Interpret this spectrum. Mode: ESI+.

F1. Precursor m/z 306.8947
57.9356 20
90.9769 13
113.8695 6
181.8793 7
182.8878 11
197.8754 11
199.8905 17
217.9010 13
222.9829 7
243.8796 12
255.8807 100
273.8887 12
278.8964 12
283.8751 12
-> Likely inorganic or metal-containing ion. (p = 0.80). tR 14.0 min.

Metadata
Instrument: Q Exactive HF
Preparation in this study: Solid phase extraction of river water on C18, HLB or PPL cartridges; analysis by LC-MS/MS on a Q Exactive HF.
Run type: pooled QC
Project: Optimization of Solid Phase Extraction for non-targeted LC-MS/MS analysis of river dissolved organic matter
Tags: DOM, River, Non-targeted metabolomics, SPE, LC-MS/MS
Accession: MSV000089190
